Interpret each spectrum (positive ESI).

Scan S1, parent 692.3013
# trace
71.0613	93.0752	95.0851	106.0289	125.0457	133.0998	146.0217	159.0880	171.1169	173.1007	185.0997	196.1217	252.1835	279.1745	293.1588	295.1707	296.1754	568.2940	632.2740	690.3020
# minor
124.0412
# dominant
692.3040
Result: Losses from the precursor: C2H4O2 to 632.2740. Small ions: 71.0613 C3H7N2+. It comes off at 393 s.

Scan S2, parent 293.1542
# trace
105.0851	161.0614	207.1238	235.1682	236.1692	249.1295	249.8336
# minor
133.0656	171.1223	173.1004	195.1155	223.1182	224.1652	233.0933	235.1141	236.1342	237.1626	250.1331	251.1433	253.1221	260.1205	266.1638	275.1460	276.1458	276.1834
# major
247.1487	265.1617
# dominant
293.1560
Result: Ion formula probably C20H21O2+. A better scan would help confirm this. It comes off at 380 s.

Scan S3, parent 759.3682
# minor
109.1021 [C8H13+]	124.0408 [C6H6NO2+]	249.1643 [C19H21+]	285.1852 [C19H25O2+]	383.2251	399.2041	459.2187	477.2244	485.2572	685.3202 [C37H49O12+]
# major
197.1187 [C11H17O3+]	267.1750 [C19H23O+]	277.1604 [C20H21O+]	337.1807 [C22H25O3+]	373.2005	397.2003	415.2079	433.2230	443.2444	503.2634	563.2857	670.3215 [C36H48NO11+]	671.3250	759.3718 [precursor]
# dominant
105.0336 [C7H5O+]	295.1705 [C20H23O2+]	313.1802 [C20H25O3+]	355.1912 [C22H27O4+]
Result: Ion formula probably C39H55N2O13+. This ion alone may not settle the call. It comes off at 394 s.

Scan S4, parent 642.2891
# minor
106.0301 [C6H4NO+]	125.0433	159.1204	171.1181 [C13H15+]	173.1341 [C13H17+]	209.1332 [C16H17+]	223.1533 [C10H23O5+]	261.1642 [C20H21+]	298.1893	400.2216	402.2058 [C26H28NO3+]	410.2313 [C25H32NO4+]	420.2222 [C19H34NO9+]	462.2257 [C28H32NO5+]	480.2385 [C28H34NO6+]	523.2467	540.2628 [C30H38NO8+]	582.2668 [C32H40NO9+]
# major
251.1815 [C19H23+]	269.1910 [C19H25O+]	280.1788	297.1857 [C20H25O2+]	339.1958 [C22H27O3+]	399.2159 [C24H31O5+]	522.2445 [C30H36NO7+]	642.2883 [precursor]
# dominant
124.0401 [C6H6NO2+]	279.1750 [C20H23O+]
Result: Tentatively C=C1C(OC(C)=O)CC(OC(=O)c2cccnc2)C(C)(C)C=CC(C)C(=O)C2(OC(C)=O)CC(C)C(OC(C)=O)C2C1OC(C)=O or a related isomer (C34H43NO11, [M+H]+). It comes off at 374 s.
Ranked candidates for C34H43NO11 [M+H]+: C=C1C(OC(C)=O)CC(OC(=O)c2cccnc2)C(C)(C)C=CC(C)C(=O)C2(OC(C)=O)CC(C)C(OC(C)=O)C2C1OC(C)=O 27%; C=C1CC(OC(C)=O)C(OC(=O)c2cccnc2)C(C)(C)C=CC(C)C(=O)C2(OC(C)=O)CC(C)C(OC(C)=O)C2C1OC(C)=O 7%; other 66%

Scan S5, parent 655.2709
# trace
96.0484	102.0957	106.0287	124.0392	165.0986	219.1186 [C17H15+]	221.1350	246.1051	249.1278 [C18H17O+]	261.1268	263.1427	264.1495	279.1335 [C17H20NaO2+]	291.1419	293.1599 [C13H25O7+]	309.1446	313.1885	321.1524	339.1744	355.1937	433.1531 [C22H25O9+]	535.2263	581.2249	652.4191	652.5348
# minor
596.2539
# major
595.2487 [C31H40NaO10+]
# dominant
655.2721 [precursor]
Result: Ion formula probably C33H44NaO12+. It comes off at 388 s.

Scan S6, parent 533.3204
# minor
107.0848 [C8H11+]	133.1144	173.1013	175.1118 [C12H15O+]	179.1100	187.1488 [C14H19+]	211.1133 [C15H15O+]	223.1178 [C9H19O6+]	251.1421 [C18H19O+]	271.1342 [C17H19O3+]	278.1631	293.1493 [C15H21N2O4+]	296.1753	401.2288	413.2219	437.2327 [C27H33O5+]
# major
83.0503 [C5H7O+]	231.1415	249.1651 [C19H21+]	265.1581 [C19H21O+]	311.1636 [C20H23O3+]	312.1786 [C16H26NO5+]	313.1818 [C20H25O3+]	337.1857
# dominant
253.1252 [C10H21O7+]	277.1602 [C20H21O+]	295.1724 [C13H27O7+]	533.3198 [precursor]
Result: Ion formula probably C29H45N2O7+. This ion alone may not settle the call. It comes off at 364 s.

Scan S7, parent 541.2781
# minor
83.0491 [C5H7O+]	247.1511 [C12H23O5+]	265.1596 [C19H21O+]	275.1448 [C20H19O+]	393.2055 [C25H29O4+]
# major
294.1593
# dominant
293.1556
Result: Ion formula probably C31H41O8+. It comes off at 387 s.
Ranked candidates: CC=C(C)C(=O)OCC1(C)C2C3C=C(COC(C)=O)CC4(O)C(=O)C(C)=CC4C3(O)C(C)CC21OC(=O)C(C)C as [M+H-H2O]+ 9%; CC=C(C)C(=O)OC12CC(C)C3(O)C(C=C(COC(C)=O)CC4(O)C(=O)C(C)=CC43)C1C2(C)COC(=O)C(C)C as [M+H-H2O]+ 6%; CC=C(C)C(=O)OCC1(C)C2C3C=C(COC(C)=O)C=C4C(=O)C(C)=CC4C3(O)C(C)CC21OC(=O)C(C)C as [M+H]+ (in silico) 4%; other 81%

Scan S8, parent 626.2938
# minor
106.0305	125.0433	175.1124 [C12H15O+]	181.1019 [C14H13+]	183.1204	223.1144	249.1630 [C19H21+]	268.1863	279.1739 [C20H23O+]	297.1859 [C20H25O2+]	419.2034 [C23H31O7+]	436.2169 [C19H34NO10+]	566.2707 [C32H40NO8+]	626.2887 [precursor]
# major
133.1014 [C10H13+]	195.1192	225.1307 [C9H21O6+]	225.1659 [C17H21+]	237.1672 [C11H25O5+]	253.1597 [C18H21O+]	265.1585 [C19H21O+]	277.1620 [C13H25O6+]	296.1725	313.1786 [C20H25O3+]	418.2043
# dominant
124.0396 [C6H6NO2+]	267.1754 [C19H23O+]	295.1710 [C20H23O2+]
Result: Ion formula probably C34H44NO10+. It comes off at 405 s.

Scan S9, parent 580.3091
# minor
149.0977	173.0975 [C12H13O+]	187.1120 [C13H15O+]	201.1303	213.1300	229.1247	239.1441 [C17H19O+]	249.1628 [C19H21+]	253.1631 [C11H25O6+]	257.1552 [C17H21O2+]	268.1805	331.1902 [C20H27O4+]
# major
161.0978	225.1294 [C16H17O+]	229.1590 [C16H21O+]	239.1820	277.1574 [C20H21O+]	285.1870 [C19H25O2+]	296.1769	314.1855	355.1898 [C22H27O4+]	373.2036	443.2436 [C26H35O6+]	504.2661
# dominant
267.1766	295.1707 [C20H23O2+]	313.1816	503.2652 [C28H39O8+]
Result: Ion formula probably C30H46NO10+. A better scan would help confirm this. It comes off at 437 s.

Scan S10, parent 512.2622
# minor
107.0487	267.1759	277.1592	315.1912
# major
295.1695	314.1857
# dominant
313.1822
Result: Tentative formulas, best first: C29H38NO7+ (91% of fragment height). It comes off at 443 s.

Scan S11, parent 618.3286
# minor
109.1015 [C8H13+]	121.1017 [C9H13+]	161.0993	171.1172 [C13H15+]	213.1653 [C16H21+]	215.1447 [C15H19O+]	241.1585 [C17H21O+]	463.2448
# major
88.0759	105.0345 [C7H5O+]	197.1329 [C15H17+]	211.1505	223.1494 [C17H19+]	254.1991	263.1790 [C20H23+]	271.2078 [C19H27O+]	282.1990	293.1555	300.2061	341.2122 [C22H29O3+]	359.2197 [C22H31O4+]	403.2272 [C20H35O8+]	421.2363 [C27H33O4+]	481.2550 [C29H37O6+]	482.2612
# dominant
253.1975 [C19H25+]	281.1909 [C20H25O+]	299.2003 [C20H27O2+]
Result: Ion C33H48NO10+, likely [M+NH4]+ of C33H44O10; structure open. It comes off at 396 s.

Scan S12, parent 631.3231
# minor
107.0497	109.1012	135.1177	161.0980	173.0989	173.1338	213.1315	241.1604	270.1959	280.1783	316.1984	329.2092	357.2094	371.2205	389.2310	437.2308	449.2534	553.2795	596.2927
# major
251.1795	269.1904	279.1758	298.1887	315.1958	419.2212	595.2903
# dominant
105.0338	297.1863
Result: Losses from the precursor: C6H6 to 553.2795. Small ions: 135.1177 C10H15+. It comes off at 450 s.

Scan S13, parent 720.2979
# minor
173.1331 [C13H17+]	239.1440 [C17H19O+]	249.1623 [C19H21+]	277.1620 [C13H25O6+]	285.1843 [C19H25O2+]	296.1759	399.1962	400.1932	417.2021 [C27H29O4+]	418.2063 [C19H32NO9+]	436.2110 [C26H30NO5+]	478.2227	540.2314 [C33H34NO6+]	558.2448 [C33H36NO7+]	600.2566 [C35H38NO8+]	661.2798	678.2880 [C37H44NO11+]
# major
106.0308	267.1773 [C12H27O6+]	295.1712	313.1803 [C20H25O3+]	496.2361	618.2681 [C35H40NO9+]	619.2715	660.2783 [C37H42NO10+]
# dominant
105.0338 [C7H5O+]	124.0404 [C6H6NO2+]	720.3010 [precursor]
Result: Ion C39H46NO12+, likely [M+H]+ of C39H45NO12; structure open. It comes off at 321 s.

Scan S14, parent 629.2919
# minor
105.0326	109.1009 [C8H13+]	124.0402	171.0863	201.0960	241.1599 [C17H21O+]	269.1903 [C19H25O+]	279.1736	315.1977 [C20H27O3+]	357.2086	419.2222	449.2520	510.2518	511.2648	571.2849
# major
297.1847	509.2505	570.2743	627.3079
# dominant
569.2698 [C30H42NaO9+]	629.2957 [precursor]
Result: Ion C32H46NaO11+, likely [M+Na]+ of C32H46O11; structure open. It comes off at 441 s.

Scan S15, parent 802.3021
# trace
85.0717	88.0751 [C4H10NO+]	105.0353	106.0308	107.0850 [C8H11+]	110.1039	124.0390 [C6H6NO2+]	146.0195 [C6H5NNaO2+]	159.0808 [C11H11O+]	163.0746	164.1210	187.1066	239.1051	239.1850	295.1664	388.8959	496.2348	515.2527	620.2383	620.2712	621.2609	718.1175	720.3050	721.3192 [C40H49O12+]	722.3160	743.2971 [C40H48NaO12+]
# minor
742.2845
# dominant
802.3051 [precursor]
Result: Ion formula probably C41H49NNaO14+. It comes off at 291 s.

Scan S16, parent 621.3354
# minor
181.1104	199.1456	223.1567	316.1971
# major
88.0751 [C4H10NO+]	109.1013 [C8H13+]	137.0963 [C9H13O+]	149.0966 [C10H13O+]	175.1150	211.1108 [C15H15O+]	213.1284 [C15H17O+]	241.1575 [C17H21O+]	245.1612	253.1321 [C16H17N2O+]	269.1871	279.1772 [C13H27O6+]	293.1630 [C19H21N2O+]	295.1705 [C20H23O2+]	296.1781	299.1593 [C14H23N2O5+]	311.1652 [C20H23O3+]	313.1783	315.2007	353.1765	503.2569	545.3125 [C31H45O8+]	554.2556
# dominant
297.1909 [C13H29O7+]
Result: Ion formula probably C32H49N2O10+. This ion alone may not settle the call. It comes off at 446 s.

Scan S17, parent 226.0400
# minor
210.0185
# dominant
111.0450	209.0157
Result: Tentative formulas, best first: C6H13ClN3O2S+ (60% of fragment height). It comes off at 25 s.

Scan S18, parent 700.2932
# minor
125.0429	278.1616 [C12H24NO6+]	285.1868 [C19H25O2+]	296.1720 [C12H26NO7+]	313.1797 [C20H25O3+]	355.1925	400.1914	418.2083 [C19H32NO9+]	450.2300	461.2226 [C18H37O13+]	479.2261 [C25H35O9+]	580.2539 [C32H38NO9+]	598.2721	641.2813
# major
106.0291 [C6H4NO+]	249.1671 [C12H25O5+]	267.1753 [C19H23O+]	277.1617 [C13H25O6+]	337.1817	460.2101 [C28H30NO5+]	468.2388	478.2183 [C28H32NO6+]	520.2347 [C30H34NO7+]	538.2443 [C30H36NO8+]	640.2692 [C34H42NO11+]
# dominant
124.0406 [C6H6NO2+]	295.1722 [C13H27O7+]	700.2933 [precursor]
Result: Ion formula probably C36H46NO13+. It comes off at 313 s.

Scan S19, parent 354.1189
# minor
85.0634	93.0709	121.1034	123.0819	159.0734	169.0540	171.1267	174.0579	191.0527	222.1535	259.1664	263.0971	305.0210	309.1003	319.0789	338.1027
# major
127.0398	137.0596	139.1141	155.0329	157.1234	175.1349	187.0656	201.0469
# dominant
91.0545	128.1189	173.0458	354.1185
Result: Tentative formulas, best first: C17H24NO3S2+ (85% of fragment height). Losses from the precursor: H2O + NH3 to 319.0789. Small ions: 123.0819 C8H11O+, 93.0709 C7H9+. It comes off at 32 s.

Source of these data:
Instrument: Maxis II q-TOF
Preparation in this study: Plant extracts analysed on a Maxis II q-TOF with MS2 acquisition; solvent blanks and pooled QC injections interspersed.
Run type: pooled QC
Title: Various plant parts
Repository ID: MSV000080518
